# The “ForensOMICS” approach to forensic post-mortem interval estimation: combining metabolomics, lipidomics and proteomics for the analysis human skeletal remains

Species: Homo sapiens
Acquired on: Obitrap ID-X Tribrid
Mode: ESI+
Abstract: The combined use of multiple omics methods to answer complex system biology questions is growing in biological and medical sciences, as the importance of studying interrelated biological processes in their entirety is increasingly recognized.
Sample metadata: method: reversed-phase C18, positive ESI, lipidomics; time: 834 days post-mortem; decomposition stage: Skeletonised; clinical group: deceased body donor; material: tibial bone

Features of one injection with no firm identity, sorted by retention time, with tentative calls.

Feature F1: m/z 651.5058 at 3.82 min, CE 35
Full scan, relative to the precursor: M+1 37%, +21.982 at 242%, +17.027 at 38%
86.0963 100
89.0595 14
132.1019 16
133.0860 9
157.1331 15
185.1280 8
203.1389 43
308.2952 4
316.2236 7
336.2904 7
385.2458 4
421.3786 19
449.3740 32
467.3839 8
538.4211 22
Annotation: Ion formula probably C36H67N4O6+. (p = 0.66).
Peak assignments: 86.0963: C5H12N+ | 132.1019: C6H14NO2+ | 157.1331: C8H17N2O+ | 185.1280: C9H17N2O2+ | 203.1389: C9H19N2O3+ | 308.2952: C20H38NO+ | 316.2236: C15H30N3O4+ | 336.2904: C21H38NO2+ | 421.3786: C26H49N2O2+ | 449.3740: C27H49N2O3+ | 467.3839: C27H51N2O4+ | 538.4211: C30H56N3O5+

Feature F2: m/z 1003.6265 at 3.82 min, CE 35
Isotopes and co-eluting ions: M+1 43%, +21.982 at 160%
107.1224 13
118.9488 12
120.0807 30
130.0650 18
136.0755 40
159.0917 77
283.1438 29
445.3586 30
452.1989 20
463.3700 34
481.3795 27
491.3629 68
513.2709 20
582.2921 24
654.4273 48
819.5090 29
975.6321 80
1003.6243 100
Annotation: Neutral losses: CO to 975.6321. Low-mass fragments fit 159.0917 C10H11N2+, 136.0755 C8H10NO+, 130.0650 C9H8N+, 120.0807 C8H10N+. Often a marker: 159.0917 (tryptophan immonium), 136.0755 (tyrosine immonium), 130.0650 (indole methylene); isomers are possible.

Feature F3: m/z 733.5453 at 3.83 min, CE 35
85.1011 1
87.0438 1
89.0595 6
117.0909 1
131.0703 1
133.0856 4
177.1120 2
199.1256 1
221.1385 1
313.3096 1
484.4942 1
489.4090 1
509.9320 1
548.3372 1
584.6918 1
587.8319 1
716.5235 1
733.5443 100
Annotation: Tentatively CCCCCCCCCCCCCCCCCCOCCOCCOCCOCCOCCOCCOCCOCCOCCOCCO or a related isomer (C38H78O11, [M+Na]+). Likely class: Organooxygen compounds. Another ion of the same compound would help confirm this. (p = 0.51) The spectrum may be mixed.
Peak assignments: 85.1011: C6H13+ | 87.0438: C4H7O2+ | 117.0909: C6H13O2+ | 131.0703: C6H11O3+ | 313.3096: C20H41O2+ | 733.5443: C38H78NaO11+ (precursor)

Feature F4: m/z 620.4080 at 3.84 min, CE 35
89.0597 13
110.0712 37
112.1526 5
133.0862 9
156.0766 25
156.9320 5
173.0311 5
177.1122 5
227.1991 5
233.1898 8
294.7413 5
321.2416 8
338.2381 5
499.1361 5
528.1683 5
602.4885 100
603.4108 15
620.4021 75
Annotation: Low-mass fragments fit 156.0766 C6H10N3O2+, 110.0712 C5H8N3+, 89.0597 C4H9O2+. Often a marker: 110.0712 (histidine immonium); isomers are possible. The spectrum may be mixed.

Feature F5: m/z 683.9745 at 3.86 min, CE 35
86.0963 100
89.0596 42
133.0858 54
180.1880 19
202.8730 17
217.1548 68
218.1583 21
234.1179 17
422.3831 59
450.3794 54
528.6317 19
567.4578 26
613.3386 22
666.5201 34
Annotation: Low-mass fragments fit 89.0596 C4H9O2+, 86.0963 C5H12N+. Often a marker: 89.0596 (polyethylene glycol unit), 86.0963 (leucine or isoleucine immonium); isomers are possible.

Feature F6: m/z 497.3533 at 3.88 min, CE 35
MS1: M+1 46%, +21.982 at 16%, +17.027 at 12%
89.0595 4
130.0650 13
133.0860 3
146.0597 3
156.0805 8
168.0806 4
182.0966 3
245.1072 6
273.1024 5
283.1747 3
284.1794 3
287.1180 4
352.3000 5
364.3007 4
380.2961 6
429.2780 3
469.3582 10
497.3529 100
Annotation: Ion formula probably C34H45N2O+. Another ion of the same compound would help confirm this. (p = 0.70).
Peak assignments: 130.0650: C9H8N+ | 146.0597: C9H8NO+ | 156.0805: C11H10N+ | 168.0806: C12H10N+ | 182.0966: C13H12N+ | 245.1072: C17H13N2+ | 273.1024: C18H13N2O+ | 287.1180: C19H15N2O+ | 352.3000: C25H38N+ | 364.3007: C26H38N+ | 469.3582: C33H45N2+ (CO lost) | 497.3529: C34H45N2O+ (precursor)

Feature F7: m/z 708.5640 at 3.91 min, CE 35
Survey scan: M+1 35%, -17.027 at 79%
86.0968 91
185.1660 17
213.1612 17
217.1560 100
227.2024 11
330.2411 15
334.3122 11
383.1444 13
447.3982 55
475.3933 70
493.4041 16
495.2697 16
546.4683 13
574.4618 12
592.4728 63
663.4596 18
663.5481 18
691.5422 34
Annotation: Low-mass fragments fit 86.0968 C5H12N+. Often a marker: 86.0968 (leucine or isoleucine immonium); isomers are possible.

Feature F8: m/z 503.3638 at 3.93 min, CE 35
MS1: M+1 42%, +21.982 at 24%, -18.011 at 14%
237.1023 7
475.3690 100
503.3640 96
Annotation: Neutral losses: CO to 475.3690. Tentative formulas, best first: C33H47N2O2+ 0.84. If right, neutral C33H46N2O2, [M+H]+. Assuming C33H47N2O2+: peaks explained: 475.3690 C32H47N2O+, 237.1023 C15H13N2O+.

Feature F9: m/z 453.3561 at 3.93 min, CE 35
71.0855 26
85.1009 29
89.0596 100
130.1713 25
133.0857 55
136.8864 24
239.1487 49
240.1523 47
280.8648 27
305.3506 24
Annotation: Low-mass fragments fit 89.0596 C4H9O2+, 85.1009 C6H13+, 71.0855 C5H11+. Often a marker: 89.0596 (polyethylene glycol unit); isomers are possible. The spectrum may be mixed.

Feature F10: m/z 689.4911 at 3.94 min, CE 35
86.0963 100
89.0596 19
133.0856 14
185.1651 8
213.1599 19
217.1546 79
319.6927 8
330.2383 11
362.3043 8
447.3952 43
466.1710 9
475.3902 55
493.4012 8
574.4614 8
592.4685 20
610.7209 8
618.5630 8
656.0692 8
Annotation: Low-mass fragments fit 89.0596 C4H9O2+, 86.0963 C5H12N+. Often a marker: 89.0596 (polyethylene glycol unit), 86.0963 (leucine or isoleucine immonium); isomers are possible. The spectrum may be mixed.

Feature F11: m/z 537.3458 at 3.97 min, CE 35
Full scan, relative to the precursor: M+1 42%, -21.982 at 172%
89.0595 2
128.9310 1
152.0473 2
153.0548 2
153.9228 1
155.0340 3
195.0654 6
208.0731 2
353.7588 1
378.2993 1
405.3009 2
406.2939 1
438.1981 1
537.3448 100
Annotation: Ion formula probably C34H46N2NaO2+. Another ion of the same compound would help confirm this. (p = 0.75).
Peak assignments: 152.0473: C9H7NNa+ | 153.0548: C9H8NNa+• | 155.0340: C8H6NNaO+• | 195.0654: C11H10NNaO+• | 208.0731: C12H11NNaO+ | 378.2993: C24H39N2Na+• | 405.3009: C26H40NNaO+• | 406.2939: C25H39N2NaO+• | 537.3448: C34H46N2NaO2+ (precursor)

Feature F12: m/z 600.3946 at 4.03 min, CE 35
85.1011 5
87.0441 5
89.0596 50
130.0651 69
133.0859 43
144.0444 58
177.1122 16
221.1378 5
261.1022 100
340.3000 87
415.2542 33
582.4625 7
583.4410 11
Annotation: Low-mass fragments fit 130.0651 C9H8N+, 89.0596 C4H9O2+, 87.0441 C4H7O2+, 85.1011 C6H13+. Often a marker: 130.0651 (indole methylene), 89.0596 (polyethylene glycol unit); isomers are possible. The spectrum may be mixed.

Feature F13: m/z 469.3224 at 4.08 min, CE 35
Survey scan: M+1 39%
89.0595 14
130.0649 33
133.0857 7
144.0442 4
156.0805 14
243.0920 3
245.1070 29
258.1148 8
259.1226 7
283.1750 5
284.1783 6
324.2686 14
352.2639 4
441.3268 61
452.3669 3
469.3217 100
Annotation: Neutral losses: CO to 441.3268. Low-mass fragments fit 156.0805 C11H10N+, 130.0649 C9H8N+, 89.0595 C4H9O2+. Often a marker: 130.0649 (indole methylene), 89.0595 (polyethylene glycol unit); isomers are possible.

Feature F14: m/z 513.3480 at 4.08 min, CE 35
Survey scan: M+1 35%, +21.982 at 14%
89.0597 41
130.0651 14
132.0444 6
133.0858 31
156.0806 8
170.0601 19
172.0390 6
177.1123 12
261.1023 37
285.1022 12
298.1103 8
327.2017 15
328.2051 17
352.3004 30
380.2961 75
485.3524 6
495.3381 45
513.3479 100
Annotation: Neutral losses: H2O to 495.3381. Low-mass fragments fit 156.0806 C11H10N+, 130.0651 C9H8N+, 89.0597 C4H9O2+. Often a marker: 130.0651 (indole methylene), 89.0597 (polyethylene glycol unit); isomers are possible.

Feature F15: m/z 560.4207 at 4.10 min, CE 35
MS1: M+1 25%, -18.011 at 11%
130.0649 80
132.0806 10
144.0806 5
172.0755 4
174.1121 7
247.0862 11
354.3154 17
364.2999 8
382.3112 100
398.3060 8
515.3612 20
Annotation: Neutral losses: C2H7N to 515.3612. Low-mass fragments fit 174.1121 C8H16NO3+, 132.0806 C9H10N+, 130.0649 C9H8N+. Often a marker: 130.0649 (indole methylene); isomers are possible.

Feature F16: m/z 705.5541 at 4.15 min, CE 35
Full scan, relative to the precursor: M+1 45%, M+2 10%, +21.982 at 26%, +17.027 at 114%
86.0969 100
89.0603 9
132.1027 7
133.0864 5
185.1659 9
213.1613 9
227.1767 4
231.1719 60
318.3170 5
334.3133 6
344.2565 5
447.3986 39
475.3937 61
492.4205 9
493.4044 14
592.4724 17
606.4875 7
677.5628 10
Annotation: Ion formula probably C40H73N4O6+. Another ion of the same compound would help confirm this. (p = 0.68).
Peak assignments: 86.0969: C5H12N+ | 132.1027: C6H14NO2+ | 231.1719: C14H21N3+• | 592.4724: C39H62NO3+

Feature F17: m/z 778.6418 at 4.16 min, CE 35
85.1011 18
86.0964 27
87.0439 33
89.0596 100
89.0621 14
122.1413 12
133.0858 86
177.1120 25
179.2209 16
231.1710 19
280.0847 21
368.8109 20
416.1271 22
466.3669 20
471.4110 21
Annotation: Low-mass fragments fit 89.0596 C4H9O2+, 87.0439 C4H7O2+, 86.0964 C5H12N+, 85.1011 C6H13+. Often a marker: 89.0596 (polyethylene glycol unit), 86.0964 (leucine or isoleucine immonium); isomers are possible. The spectrum may be mixed.

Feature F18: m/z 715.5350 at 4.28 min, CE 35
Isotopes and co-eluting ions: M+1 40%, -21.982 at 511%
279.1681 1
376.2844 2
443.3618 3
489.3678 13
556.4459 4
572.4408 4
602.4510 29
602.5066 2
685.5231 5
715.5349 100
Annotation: Ion formula probably C39H72N4NaO6+. (p = 0.69).
Peak assignments: 279.1681: C13H24N2NaO3+ | 376.2844: C23H38NO3+ | 685.5231: C38H70N4NaO5+ (CH2O lost) | 715.5349: C39H72N4NaO6+ (precursor)

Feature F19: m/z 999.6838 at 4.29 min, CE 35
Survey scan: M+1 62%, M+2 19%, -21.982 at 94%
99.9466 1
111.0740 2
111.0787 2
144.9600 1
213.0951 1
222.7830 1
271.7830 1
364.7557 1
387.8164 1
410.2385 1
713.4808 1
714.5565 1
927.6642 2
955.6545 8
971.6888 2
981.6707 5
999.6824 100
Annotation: Neutral losses: H2O to 981.6707, CO to 971.6888.

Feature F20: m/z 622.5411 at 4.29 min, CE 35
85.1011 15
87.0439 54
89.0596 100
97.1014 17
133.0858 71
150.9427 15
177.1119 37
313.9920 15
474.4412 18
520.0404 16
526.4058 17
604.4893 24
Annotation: Low-mass fragments fit 97.1014 C7H13+, 89.0596 C4H9O2+, 87.0439 C4H7O2+, 85.1011 C6H13+. Often a marker: 89.0596 (polyethylene glycol unit); isomers are possible. The spectrum may be mixed.

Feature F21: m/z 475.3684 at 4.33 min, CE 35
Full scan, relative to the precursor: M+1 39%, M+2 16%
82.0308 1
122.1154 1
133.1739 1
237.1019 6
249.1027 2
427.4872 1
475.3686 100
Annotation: Tentative formulas, best first: C32H47N2O+ 0.35.

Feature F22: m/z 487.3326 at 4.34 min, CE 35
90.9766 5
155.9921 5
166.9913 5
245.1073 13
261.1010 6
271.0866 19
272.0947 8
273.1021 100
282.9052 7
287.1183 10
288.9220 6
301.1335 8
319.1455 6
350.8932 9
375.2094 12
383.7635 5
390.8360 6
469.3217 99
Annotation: Neutral losses: H2O to 469.3217. Tentative formulas, best first: C32H43N2O2+ 0.79. If right, neutral C32H42N2O2, [M+H]+. Assuming C32H43N2O2+: main product ions: 469.3217 C32H41N2O+, 301.1335 C20H17N2O+, 287.1183 C19H15N2O+, 273.1021 C18H13N2O+, 245.1073 C17H13N2+. The spectrum may be mixed.

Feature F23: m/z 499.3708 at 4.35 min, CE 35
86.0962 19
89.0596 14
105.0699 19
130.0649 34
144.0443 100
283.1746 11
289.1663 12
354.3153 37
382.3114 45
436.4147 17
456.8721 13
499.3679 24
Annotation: Low-mass fragments fit 130.0649 C9H8N+, 105.0699 C8H9+, 89.0596 C4H9O2+, 86.0962 C5H12N+. Often a marker: 130.0649 (indole methylene), 86.0962 (leucine or isoleucine immonium); isomers are possible.

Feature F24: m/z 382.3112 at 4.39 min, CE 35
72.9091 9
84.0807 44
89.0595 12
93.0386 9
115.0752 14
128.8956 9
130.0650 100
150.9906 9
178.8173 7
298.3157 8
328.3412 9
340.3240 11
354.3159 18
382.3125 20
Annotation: Neutral losses: CO to 354.3159. Low-mass fragments fit 130.0650 C9H8N+, 115.0752 C6H11O2+, 89.0595 C4H9O2+, 84.0807 C5H10N+. Often a marker: 130.0650 (indole methylene), 84.0807 (lysine or pipecolate immonium); isomers are possible. Tentative formulas, best first: C26H40NO+ 0.42.

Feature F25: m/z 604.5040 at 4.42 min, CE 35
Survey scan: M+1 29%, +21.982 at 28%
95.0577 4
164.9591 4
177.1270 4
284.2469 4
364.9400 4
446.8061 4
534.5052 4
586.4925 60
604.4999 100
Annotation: Neutral losses: H2O to 586.4925. Tentative formulas, best first: C36H66N3O4+ 0.40.
